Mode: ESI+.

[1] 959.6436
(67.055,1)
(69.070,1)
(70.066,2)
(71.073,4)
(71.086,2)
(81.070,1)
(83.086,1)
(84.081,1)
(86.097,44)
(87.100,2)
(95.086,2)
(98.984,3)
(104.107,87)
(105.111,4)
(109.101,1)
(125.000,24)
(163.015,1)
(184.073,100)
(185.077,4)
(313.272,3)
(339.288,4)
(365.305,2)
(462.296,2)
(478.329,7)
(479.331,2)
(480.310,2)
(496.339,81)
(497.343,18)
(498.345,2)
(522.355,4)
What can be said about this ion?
Fragments with one fitting formula: 104.107 C5H14NO+, 86.097 C5H12N+. Observed at 3.0 min.

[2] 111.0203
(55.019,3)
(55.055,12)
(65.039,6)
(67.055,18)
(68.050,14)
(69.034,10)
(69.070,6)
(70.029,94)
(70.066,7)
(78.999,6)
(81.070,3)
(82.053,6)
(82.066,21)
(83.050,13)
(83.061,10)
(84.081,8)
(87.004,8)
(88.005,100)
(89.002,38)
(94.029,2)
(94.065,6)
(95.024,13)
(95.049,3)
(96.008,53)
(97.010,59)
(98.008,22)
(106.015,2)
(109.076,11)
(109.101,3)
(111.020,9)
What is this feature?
Fragments with one fitting formula: 96.008 C4H2NO2+, 95.024 C4H3N2O+. Observed at 3.0 min.

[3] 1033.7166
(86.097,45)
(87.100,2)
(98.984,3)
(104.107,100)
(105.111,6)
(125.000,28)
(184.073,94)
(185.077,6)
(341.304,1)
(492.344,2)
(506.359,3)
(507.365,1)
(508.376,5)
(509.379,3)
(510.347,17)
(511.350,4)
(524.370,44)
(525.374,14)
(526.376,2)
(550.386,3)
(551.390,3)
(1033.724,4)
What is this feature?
Fragments with one fitting formula: 104.107 C5H14NO+, 86.097 C5H12N+. Observed at 3.1 min.

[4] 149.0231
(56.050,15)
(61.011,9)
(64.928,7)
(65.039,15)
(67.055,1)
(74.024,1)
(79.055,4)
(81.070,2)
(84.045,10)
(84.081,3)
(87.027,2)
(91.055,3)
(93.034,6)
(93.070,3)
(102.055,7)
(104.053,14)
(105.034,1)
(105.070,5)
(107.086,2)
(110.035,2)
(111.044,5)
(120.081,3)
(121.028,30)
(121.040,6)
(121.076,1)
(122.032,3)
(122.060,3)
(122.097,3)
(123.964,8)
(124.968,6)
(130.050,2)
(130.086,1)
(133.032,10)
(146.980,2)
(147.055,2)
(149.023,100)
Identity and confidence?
Best ion formula, uncertain: C8H5O3+. Observed at 3.1 min.

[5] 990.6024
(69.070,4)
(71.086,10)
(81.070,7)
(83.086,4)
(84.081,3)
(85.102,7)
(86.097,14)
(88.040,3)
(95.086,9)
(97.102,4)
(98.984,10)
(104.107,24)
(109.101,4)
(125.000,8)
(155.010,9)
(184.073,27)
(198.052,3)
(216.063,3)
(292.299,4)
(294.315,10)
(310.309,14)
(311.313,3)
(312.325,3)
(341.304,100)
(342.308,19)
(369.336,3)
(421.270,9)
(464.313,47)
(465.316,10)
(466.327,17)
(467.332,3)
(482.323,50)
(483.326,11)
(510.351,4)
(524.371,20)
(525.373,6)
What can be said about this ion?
Fragments with one fitting formula: 104.107 C5H14NO+, 95.086 C7H11+, 86.097 C5H12N+, 85.102 C6H13+, 81.070 C6H9+, 71.086 C5H11+. Observed at 3.1 min.

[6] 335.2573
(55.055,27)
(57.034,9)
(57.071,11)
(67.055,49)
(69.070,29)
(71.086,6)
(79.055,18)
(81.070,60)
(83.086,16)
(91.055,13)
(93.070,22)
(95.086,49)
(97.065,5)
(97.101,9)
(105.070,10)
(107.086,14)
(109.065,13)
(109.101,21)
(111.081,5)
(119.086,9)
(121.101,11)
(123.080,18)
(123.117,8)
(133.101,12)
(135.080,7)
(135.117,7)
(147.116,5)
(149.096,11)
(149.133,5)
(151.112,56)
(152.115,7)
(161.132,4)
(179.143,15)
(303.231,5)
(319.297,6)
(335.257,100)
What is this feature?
Best ion formula, uncertain: C19H36NaO3+. Observed at 3.2 min.
Fragment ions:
- 55.055: C4H7+
- 57.034: C3H5O+
- 57.071: C4H9+
- 67.055: C5H7+
- 69.070: C5H9+
- 71.086: C5H11+
- 79.055: C6H7+
- 81.070: C6H9+
- 83.086: C6H11+
- 91.055: C7H7+
- 93.070: C7H9+
- 95.086: C7H11+
- 97.065: C6H9O+
- 97.101: C7H13+
- 105.070: C8H9+
- 107.086: C8H11+
- 109.065: C7H9O+
- 109.101: C8H13+
- 111.081: C7H11O+
- 119.086: C9H11+
- 121.101: C9H13+
- 123.080: C8H11O+
- 123.117: C9H15+
- 133.101: C10H13+
- 135.080: C9H11O+
- 135.117: C10H15+
- 147.116: C11H15+
- 149.096: C10H13O+
- 149.133: C11H17+
- 151.112: C10H15O+
- 161.132: C12H17+
- 179.143: C12H19O+
- 303.231: C18H32NaO2+ loss of CH4O
- 335.257: C19H36NaO3+ precursor

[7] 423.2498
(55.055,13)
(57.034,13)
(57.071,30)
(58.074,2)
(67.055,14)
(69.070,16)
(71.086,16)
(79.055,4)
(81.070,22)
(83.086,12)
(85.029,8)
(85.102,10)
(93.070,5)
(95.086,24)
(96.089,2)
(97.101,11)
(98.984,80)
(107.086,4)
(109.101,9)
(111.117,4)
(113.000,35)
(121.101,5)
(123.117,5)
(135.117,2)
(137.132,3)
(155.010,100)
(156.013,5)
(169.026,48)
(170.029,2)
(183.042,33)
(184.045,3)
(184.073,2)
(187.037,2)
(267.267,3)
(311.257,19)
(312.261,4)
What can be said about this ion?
A weak lead: LPA 17:1, C20H39O7P, [M+H]+. Observed at 3.3 min.
Fragment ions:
- 55.055: C4H7+
- 57.034: C3H5O+
- 57.071: C4H9+
- 67.055: C5H7+
- 69.070: C5H9+
- 71.086: C5H11+
- 81.070: C6H9+
- 83.086: C6H11+
- 85.029: C4H5O2+
- 85.102: C6H13+
- 93.070: C7H9+
- 95.086: C7H11+
- 97.101: C7H13+
- 98.984: H4O4P+
- 107.086: C8H11+
- 109.101: C8H13+
- 113.000: CH6O4P+
- 121.101: C9H13+
- 123.117: C9H15+
- 155.010: C3H8O5P+
- 169.026: C4H10O5P+
- 183.042: C5H12O5P+
- 311.257: C19H35O3+

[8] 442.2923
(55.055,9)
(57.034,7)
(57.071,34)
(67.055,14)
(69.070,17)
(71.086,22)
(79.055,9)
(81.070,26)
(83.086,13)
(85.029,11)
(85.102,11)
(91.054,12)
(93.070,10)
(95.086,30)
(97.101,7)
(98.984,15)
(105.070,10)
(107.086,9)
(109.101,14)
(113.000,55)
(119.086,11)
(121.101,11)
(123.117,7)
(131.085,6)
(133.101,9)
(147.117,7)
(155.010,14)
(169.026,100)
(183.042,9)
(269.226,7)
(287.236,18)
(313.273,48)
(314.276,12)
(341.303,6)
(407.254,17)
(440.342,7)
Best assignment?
Tentatively CCCCCCCCCCCCCCCC(=O)OCC(O)COP(=O)(O)OC or a related isomer (C20H41O7P, [M+NH4]+). Observed at 3.5 min.
Fragment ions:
- 55.055: C4H7+
- 57.034: C3H5O+
- 57.071: C4H9+
- 67.055: C5H7+
- 69.070: C5H9+
- 71.086: C5H11+
- 79.055: C6H7+
- 81.070: C6H9+
- 83.086: C6H11+
- 85.029: C4H5O2+
- 85.102: C6H13+
- 91.054: C7H7+
- 93.070: C7H9+
- 95.086: C7H11+
- 97.101: C7H13+
- 98.984: H4O4P+
- 105.070: C8H9+
- 107.086: C8H11+
- 109.101: C8H13+
- 113.000: CH6O4P+
- 119.086: C9H11+
- 121.101: C9H13+
- 123.117: C9H15+
- 131.085: C10H11+
- 133.101: C10H13+
- 147.117: C11H15+
- 155.010: C3H8O5P+
- 169.026: C4H10O5P+
- 183.042: C5H12O5P+
- 313.273: C19H37O3+
Ranked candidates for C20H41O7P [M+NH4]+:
- 67% CCCCCCCCCCCCCCCC(=O)OCC(O)COP(=O)(O)OC
- 33% not listed

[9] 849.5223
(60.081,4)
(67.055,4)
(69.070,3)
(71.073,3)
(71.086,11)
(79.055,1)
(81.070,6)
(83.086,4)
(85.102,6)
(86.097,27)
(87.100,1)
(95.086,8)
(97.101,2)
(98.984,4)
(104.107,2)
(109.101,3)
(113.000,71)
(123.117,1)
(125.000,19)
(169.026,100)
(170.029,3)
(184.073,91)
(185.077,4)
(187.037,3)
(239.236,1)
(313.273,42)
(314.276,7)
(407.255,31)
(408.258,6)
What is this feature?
Fragments with one fitting formula: 95.086 C7H11+, 86.097 C5H12N+, 85.102 C6H13+, 81.070 C6H9+, 71.086 C5H11+. Observed at 3.5 min.

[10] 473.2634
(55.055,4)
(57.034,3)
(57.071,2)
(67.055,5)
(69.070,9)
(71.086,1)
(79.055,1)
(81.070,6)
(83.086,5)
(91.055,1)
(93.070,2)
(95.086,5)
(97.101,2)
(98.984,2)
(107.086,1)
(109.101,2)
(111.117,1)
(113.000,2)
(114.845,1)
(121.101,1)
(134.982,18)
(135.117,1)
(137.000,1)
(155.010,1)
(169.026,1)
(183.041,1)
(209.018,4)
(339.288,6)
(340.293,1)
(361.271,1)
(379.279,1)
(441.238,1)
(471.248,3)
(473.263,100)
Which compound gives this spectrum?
C22H43NaO7P+; most likely C22H43O7P as [M+Na]+. No structure assigned. Likely class: Glycerophospholipids. This ion alone may not settle the call. Observed at 3.6 min.
Fragment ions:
- 55.055: C4H7+
- 57.034: C3H5O+
- 57.071: C4H9+
- 67.055: C5H7+
- 69.070: C5H9+
- 79.055: C6H7+
- 81.070: C6H9+
- 83.086: C6H11+
- 93.070: C7H9+
- 95.086: C7H11+
- 97.101: C7H13+
- 107.086: C8H11+
- 109.101: C8H13+
- 121.101: C9H13+
- 134.982: CH5NaO4P+
- 135.117: C10H15+
- 209.018: C4H11NaO6P+
- 339.288: C19H40NaO3+
- 473.263: C22H43NaO7P+ precursor

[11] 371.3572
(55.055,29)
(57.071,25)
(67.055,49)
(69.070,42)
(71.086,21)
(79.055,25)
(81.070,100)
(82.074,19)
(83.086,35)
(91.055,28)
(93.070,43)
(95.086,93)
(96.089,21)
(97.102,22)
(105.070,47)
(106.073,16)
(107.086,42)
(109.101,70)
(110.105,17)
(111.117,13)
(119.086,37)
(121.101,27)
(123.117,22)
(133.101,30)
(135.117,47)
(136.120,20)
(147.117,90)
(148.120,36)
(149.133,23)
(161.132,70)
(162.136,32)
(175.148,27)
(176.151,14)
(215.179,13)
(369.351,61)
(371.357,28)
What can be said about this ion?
Best ion formula, uncertain: C27H45+. What was isolated is the M+2 isotope of that ion. Observed at 3.9 min.

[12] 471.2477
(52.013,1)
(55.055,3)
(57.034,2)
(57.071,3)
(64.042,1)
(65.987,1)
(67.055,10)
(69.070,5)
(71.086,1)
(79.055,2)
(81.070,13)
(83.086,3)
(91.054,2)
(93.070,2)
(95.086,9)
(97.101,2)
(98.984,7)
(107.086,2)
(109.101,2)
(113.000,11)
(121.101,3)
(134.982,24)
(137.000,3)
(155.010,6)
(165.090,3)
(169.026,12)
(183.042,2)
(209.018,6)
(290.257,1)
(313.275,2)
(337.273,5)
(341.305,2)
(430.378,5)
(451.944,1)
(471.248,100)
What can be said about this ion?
C22H41NaO7P+; most likely C22H41O7P as [M+Na]+. No structure assigned. Observed at 4.6 min.
Fragment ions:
- 55.055: C4H7+
- 57.034: C3H5O+
- 57.071: C4H9+
- 67.055: C5H7+
- 69.070: C5H9+
- 71.086: C5H11+
- 79.055: C6H7+
- 81.070: C6H9+
- 83.086: C6H11+
- 91.054: C7H7+
- 93.070: C7H9+
- 95.086: C7H11+
- 97.101: C7H13+
- 107.086: C8H11+
- 109.101: C8H13+
- 121.101: C9H13+
- 134.982: CH5NaO4P+
- 209.018: C4H11NaO6P+
- 313.275: C19H37O3+
- 341.305: C21H41O3+
- 471.248: C22H41NaO7P+ precursor
Ranked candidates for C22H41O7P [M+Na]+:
- 53% CCCCCC=CCC=CCCCCCCCC(=O)OCC(O)COP(=O)(O)OC
- 4% CCCCCC=CCC=CCCCCCCCC(=O)OC(CO)COP(=O)(O)OC (in silico)
- 43% not listed

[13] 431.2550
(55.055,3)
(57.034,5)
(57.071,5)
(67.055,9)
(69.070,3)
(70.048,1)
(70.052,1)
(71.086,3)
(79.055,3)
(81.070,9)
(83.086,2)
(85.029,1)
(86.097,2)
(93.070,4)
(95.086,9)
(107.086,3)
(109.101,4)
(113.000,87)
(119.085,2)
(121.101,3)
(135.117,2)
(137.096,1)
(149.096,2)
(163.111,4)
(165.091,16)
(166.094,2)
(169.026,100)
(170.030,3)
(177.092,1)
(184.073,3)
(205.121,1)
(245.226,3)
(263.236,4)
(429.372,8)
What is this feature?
Ranked ion formulas (unconfirmed): C22H40O6P+ (89% of fragment height); C24H40KO4+ (89% of fragment height); C27H36NaO3+ (89% of fragment height). If right, neutral C22H39O6P, [M+H]+. Under C22H40O6P+: fragments: 169.026 C4H10O5P+, 165.091 C10H13O2+, 113.000 CH6O4P+, 109.101 C8H13+, 95.086 C7H11+, 93.070 C7H9+, 81.070 C6H9+, 67.055 C5H7+, 57.071 C4H9+, 57.034 C3H5O+. Observed at 4.7 min.

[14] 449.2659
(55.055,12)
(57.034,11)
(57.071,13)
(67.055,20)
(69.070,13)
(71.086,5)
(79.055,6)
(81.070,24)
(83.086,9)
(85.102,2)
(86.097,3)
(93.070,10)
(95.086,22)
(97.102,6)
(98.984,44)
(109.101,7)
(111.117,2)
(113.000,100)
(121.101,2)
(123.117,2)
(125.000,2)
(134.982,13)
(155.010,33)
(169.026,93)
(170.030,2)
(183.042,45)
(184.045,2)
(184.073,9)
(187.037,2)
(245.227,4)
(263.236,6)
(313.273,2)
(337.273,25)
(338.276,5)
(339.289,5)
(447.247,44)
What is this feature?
Tentatively CCCCCC=CCC=CCCCCCCCC(=O)OCC(O)COP(=O)(O)OC or a related isomer (C22H41O7P, [M+H]+). Observed at 4.8 min.
Fragment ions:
- 55.055: C4H7+
- 57.034: C3H5O+
- 57.071: C4H9+
- 67.055: C5H7+
- 69.070: C5H9+
- 71.086: C5H11+
- 79.055: C6H7+
- 81.070: C6H9+
- 83.086: C6H11+
- 93.070: C7H9+
- 95.086: C7H11+
- 97.102: C7H13+
- 98.984: H4O4P+
- 109.101: C8H13+
- 113.000: CH6O4P+
- 155.010: C3H8O5P+
- 169.026: C4H10O5P+
- 183.042: C5H12O5P+
- 245.227: C18H29+
- 263.236: C18H31O+
- 337.273: C21H37O3+
- 339.289: C21H39O3+
Ranked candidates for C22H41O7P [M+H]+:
- 26% CCCCCC=CCC=CCCCCCCCC(=O)OCC(O)COP(=O)(O)OC
- 5% CCCCCC=CCC=CCCCCCCCC(=O)OC(CO)COP(=O)(O)OC (in silico)
- 69% not listed

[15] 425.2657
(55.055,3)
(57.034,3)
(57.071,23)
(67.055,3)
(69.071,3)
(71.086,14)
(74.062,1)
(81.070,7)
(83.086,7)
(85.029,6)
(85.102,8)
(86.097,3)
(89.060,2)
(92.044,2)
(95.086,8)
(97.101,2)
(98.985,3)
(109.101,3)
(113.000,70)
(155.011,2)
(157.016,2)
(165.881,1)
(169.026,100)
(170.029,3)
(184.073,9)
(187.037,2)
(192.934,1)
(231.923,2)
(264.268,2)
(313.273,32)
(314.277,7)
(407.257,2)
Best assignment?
Tentatively CCCCCCCCCCCCCCCC(=O)OCC(O)COP(=O)(O)OC or a related isomer (C20H41O7P, [M+H]+). Likely class: Glycerophospholipids. Observed at 4.8 min.
Fragment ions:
- 57.071: C4H9+
- 71.086: C5H11+
- 81.070: C6H9+
- 83.086: C6H11+
- 85.029: C4H5O2+
- 85.102: C6H13+
- 95.086: C7H11+
- 113.000: CH6O4P+
- 169.026: C4H10O5P+
Ranked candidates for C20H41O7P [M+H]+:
- 68% CCCCCCCCCCCCCCCC(=O)OCC(O)COP(=O)(O)OC
- 3% CCCCCCCCCCCCCCCC(=O)OC(CO)COP(=O)(O)OC (in silico)
- 29% not listed

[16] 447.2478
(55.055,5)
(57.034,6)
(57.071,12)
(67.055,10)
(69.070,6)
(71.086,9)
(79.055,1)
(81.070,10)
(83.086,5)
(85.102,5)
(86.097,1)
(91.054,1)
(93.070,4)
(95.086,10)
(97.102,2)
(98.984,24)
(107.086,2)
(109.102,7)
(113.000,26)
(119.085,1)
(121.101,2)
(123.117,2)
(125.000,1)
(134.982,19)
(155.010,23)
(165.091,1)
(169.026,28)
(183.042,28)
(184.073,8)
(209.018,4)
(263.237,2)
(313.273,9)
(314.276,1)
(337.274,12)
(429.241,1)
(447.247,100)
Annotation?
Tentatively CCCCCCCCCCCCCCCC(=O)OCC(O)COP(=O)(O)OC or a related isomer (C20H41O7P, [M+Na]+). Likely class: Glycerophospholipids. Observed at 4.8 min.
Fragment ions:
- 55.055: C4H7+
- 57.034: C3H5O+
- 57.071: C4H9+
- 67.055: C5H7+
- 69.070: C5H9+
- 71.086: C5H11+
- 79.055: C6H7+
- 81.070: C6H9+
- 83.086: C6H11+
- 85.102: C6H13+
- 91.054: C7H7+
- 93.070: C7H9+
- 95.086: C7H11+
- 97.102: C7H13+
- 107.086: C8H11+
- 109.102: C8H13+
- 121.101: C9H13+
- 123.117: C9H15+
- 134.982: CH5NaO4P+
- 184.073: C9H12O4+•
- 263.237: C18H31O+
- 313.273: C19H37O3+
- 447.247: C20H41NaO7P+ precursor
Ranked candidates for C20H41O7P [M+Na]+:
- 47% CCCCCCCCCCCCCCCC(=O)OCC(O)COP(=O)(O)OC
- 53% not listed

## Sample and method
Source: Mus musculus
Mass spectrometer: Q Exactive Plus
Preparation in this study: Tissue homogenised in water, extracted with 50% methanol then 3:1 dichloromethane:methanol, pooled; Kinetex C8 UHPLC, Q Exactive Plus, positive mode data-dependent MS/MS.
This injection: time: 17 days after infection; material: oesophagus; strain: C3H/HeJ; health: acute Chagas disease; method: C8 column, positive mode, Q Exactive Plus; treatment: infected, carnitine
Project: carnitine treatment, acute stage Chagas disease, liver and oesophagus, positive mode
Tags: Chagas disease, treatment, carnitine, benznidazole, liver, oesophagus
